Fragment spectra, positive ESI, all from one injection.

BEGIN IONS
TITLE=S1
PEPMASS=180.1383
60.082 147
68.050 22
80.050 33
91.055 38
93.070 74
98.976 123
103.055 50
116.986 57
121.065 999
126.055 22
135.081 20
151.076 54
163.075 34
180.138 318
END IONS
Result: Likely Candicine, C[N+](C)(C)CCc1ccc(O)cc1 (C11H18NO, [M]+). Energy setting: 27.5.
Chance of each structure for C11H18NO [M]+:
  85% Candicine, C[N+](C)(C)CCc1ccc(O)cc1
  15% not listed

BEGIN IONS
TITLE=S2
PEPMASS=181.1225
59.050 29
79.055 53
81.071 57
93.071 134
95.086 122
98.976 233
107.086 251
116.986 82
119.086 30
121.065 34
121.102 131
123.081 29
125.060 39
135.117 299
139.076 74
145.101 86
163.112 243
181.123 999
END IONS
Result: Fragments: 163.112 C11H15O+, 135.117 C10H15+, 107.086 C8H11+. Likely Dihydroactinidiolide, CC1(C)CCCC2(C)OC(=O)C=C12 (C11H16O2, [M+H]+). Energy setting: 27.5.
Chance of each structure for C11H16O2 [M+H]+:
  81% Dihydroactinidiolide, CC1(C)CCCC2(C)OC(=O)C=C12
  19% not listed

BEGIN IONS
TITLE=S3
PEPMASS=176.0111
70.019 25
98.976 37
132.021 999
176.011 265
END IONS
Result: Ranked ion formulas (unconfirmed): C5H7NO4P+ (55% of fragment height). Mass differences fit CO2 to 132.021. Energy setting: 27.5.

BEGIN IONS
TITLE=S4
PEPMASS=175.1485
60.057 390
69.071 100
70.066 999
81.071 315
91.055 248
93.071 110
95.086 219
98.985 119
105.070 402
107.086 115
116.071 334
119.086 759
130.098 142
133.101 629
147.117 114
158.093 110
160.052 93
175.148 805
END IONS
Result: Mass differences fit C2H4 to 147.117, C3H6 to 133.101, C4H8 to 119.086, C5H8 to 107.086. By mass alone: 133.101 C10H13+, 119.086 C9H11+, 105.070 C8H9+, 91.055 C7H7+, 81.071 C6H9+. Often a marker: 91.055 (benzyl or tropylium); isomers are possible. Energy setting: 27.5.

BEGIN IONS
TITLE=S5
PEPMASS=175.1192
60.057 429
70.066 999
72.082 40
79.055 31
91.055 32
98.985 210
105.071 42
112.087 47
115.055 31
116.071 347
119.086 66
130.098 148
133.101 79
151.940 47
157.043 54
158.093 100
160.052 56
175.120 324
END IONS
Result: Tentatively Arginine, NC(N)=NCCCC(N)C(=O)O (C6H14N4O2, [M+H]+). Likely class: Carboxylic acids and derivatives. Energy setting: 27.5.
Chance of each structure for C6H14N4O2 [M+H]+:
  66% Arginine, NC(N)=NCCCC(N)C(=O)O
  34% not listed

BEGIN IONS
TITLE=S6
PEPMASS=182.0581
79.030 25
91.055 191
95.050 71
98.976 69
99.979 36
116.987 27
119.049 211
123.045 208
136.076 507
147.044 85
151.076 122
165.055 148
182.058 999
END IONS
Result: By mass alone: 123.045 C7H7O2+. Energy setting: 27.5.

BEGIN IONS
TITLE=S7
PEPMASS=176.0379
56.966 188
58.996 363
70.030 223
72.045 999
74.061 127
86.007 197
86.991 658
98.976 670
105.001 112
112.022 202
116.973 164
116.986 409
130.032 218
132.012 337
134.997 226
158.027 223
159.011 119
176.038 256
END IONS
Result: Fragment formulas: 86.991 C3H3OS+, 72.045 C3H6NO+, 58.996 C2H3S+. C6H10NO3S+; most likely C6H9NO3S as [M+H]+. No structure assigned. Likely class: Carboxylic acids and derivatives. Energy setting: 27.5.

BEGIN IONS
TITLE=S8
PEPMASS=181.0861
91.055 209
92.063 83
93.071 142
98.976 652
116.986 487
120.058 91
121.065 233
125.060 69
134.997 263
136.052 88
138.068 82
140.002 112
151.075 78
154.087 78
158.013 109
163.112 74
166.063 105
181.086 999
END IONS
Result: Main product ions: 151.075 C9H11O2+, 125.060 C7H9O2+, 121.065 C8H9O+, 93.071 C7H9+, 91.055 C7H7+. Composition C10H13O3+; not identified further. Energy setting: 27.5.

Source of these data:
Study organism: Zanthoxylum armatum
Acquired on: Q Exactive
Title: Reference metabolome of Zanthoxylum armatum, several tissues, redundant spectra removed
